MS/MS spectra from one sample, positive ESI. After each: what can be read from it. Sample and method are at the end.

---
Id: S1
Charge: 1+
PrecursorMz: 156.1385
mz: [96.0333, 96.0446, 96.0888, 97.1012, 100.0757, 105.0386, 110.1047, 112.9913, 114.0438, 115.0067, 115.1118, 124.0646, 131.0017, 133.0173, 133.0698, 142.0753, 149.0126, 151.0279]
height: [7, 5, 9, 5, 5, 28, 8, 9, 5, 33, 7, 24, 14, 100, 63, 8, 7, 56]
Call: Ion formula probably C9H18NO+. Much of the strong signal is not assigned to this ion. Elutes at 6.9 min.

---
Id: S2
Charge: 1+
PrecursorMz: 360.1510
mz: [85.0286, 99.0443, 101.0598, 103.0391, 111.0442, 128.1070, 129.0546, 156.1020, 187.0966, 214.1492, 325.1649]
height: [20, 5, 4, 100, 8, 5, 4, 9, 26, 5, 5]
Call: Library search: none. Ranked ion formulas (unconfirmed): C12H26NO11+ 0.62. If C12H26NO11+: peaks explained: 187.0966 C9H15O4+, 156.1020 C8H14NO2+, 129.0546 C6H9O3+, 111.0442 C6H7O2+, 103.0391 C4H7O3+, 101.0598 C5H9O2+, 99.0443 C5H7O2+, 85.0286 C4H5O2+. Elutes at 6.3 min.

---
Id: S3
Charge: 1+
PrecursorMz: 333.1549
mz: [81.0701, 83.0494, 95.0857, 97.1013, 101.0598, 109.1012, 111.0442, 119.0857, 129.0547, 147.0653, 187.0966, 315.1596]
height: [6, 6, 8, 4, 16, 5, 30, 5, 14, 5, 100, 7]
ion: ["C6H9+", "C5H7O+", "C7H11+", "C7H13+", "C5H9O2+", "C8H13+", "C6H7O2+", "C9H11+", "C6H9O3+", "C6H11O4+ (loss of C9H14O4)", "C9H15O4+ (loss of C6H10O4)", null]
Call: Likely formula C15H24O8 ([M+H]+, ion C15H25O8+). (p = 0.84). Elutes at 6.2 min.
Possible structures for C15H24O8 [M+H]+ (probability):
  6-[2-(5-carboxypentanoyloxy)propoxy]-6-oxohexanoic acid, CC(COC(=O)CCCCC(=O)O)OC(=O)CCCCC(=O)O, p=8%
  6-[3-(5-carboxypentanoyloxy)propoxy]-6-oxohexanoic acid, O=C(O)CCCCC(=O)OCCCOC(=O)CCCCC(=O)O, p=6%
  something else, p=86%

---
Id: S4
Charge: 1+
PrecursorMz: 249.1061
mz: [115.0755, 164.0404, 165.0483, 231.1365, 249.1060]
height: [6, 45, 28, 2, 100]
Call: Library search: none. Ranked ion formulas (unconfirmed): C13H17N2OS+ 0.82. The first would be C13H16N2OS as [M+H]+. Elutes at 6.1 min.

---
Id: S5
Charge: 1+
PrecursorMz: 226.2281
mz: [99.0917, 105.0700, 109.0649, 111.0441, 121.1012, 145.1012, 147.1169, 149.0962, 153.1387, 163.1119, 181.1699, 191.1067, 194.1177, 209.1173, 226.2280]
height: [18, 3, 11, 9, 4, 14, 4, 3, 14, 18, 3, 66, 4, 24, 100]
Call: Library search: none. No confident formula. Low-mass fragments fit 153.1387 C9H17N2+, 99.0917 C5H11N2+. Elutes at 6.1 min.

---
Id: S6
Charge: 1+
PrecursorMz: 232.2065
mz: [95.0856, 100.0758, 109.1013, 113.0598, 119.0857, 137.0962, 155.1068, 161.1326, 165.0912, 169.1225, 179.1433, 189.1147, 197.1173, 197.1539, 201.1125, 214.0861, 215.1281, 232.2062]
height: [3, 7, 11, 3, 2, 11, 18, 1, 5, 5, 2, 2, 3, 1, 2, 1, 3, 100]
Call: Ion formula probably C16H26N+. This ion alone may not settle the call. Elutes at 6.5 min.

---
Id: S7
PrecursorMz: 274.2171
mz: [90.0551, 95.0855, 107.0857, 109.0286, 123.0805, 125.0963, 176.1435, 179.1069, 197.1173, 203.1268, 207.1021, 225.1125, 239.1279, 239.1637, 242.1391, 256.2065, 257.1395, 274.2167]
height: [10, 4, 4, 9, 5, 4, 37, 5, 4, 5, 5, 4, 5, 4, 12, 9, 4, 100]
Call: Likely formula C18H27NO ([M+H]+, ion C18H28NO+). Elutes at 6.6 min.

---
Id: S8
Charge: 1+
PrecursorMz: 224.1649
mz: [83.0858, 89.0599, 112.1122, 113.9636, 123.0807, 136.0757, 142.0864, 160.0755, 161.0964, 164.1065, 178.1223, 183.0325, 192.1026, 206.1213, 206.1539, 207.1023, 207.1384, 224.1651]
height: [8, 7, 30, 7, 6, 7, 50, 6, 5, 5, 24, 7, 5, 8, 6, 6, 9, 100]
ion: ["C6H11+ (loss of C7H11NO2)", null, "C7H14N+ (loss of C6H8O2)", null, "C8H11O+ (loss of C5H11NO)", "C8H10NO+ (loss of C5H12O)", "C7H12NO2+ (loss of C6H10)", null, "C11H13O+ (loss of C2H9NO)", "C10H14NO+ (loss of C3H8O)", "C11H16NO+ (loss of C2H6O)", null, null, null, "C13H20NO+ (loss of H2O)", null, "C13H19O2+ (loss of NH3)", "C13H22NO2+ (precursor)"]
Call: Likely formula C13H21NO2 ([M+H]+, ion C13H22NO2+). (p = 0.84). Elutes at 6.2 min.

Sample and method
Source given for the study: environmental samples
Acquired on: Q Exactive
Preparation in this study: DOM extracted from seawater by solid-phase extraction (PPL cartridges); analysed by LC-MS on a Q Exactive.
This injection: setting: coral reef; extract: solid-phase extraction (PPL); method: Q Exactive LC-MS; material: coral reef seawater dissolved organic matter
Dataset: DOM - Curacao Coral Reef
Tags: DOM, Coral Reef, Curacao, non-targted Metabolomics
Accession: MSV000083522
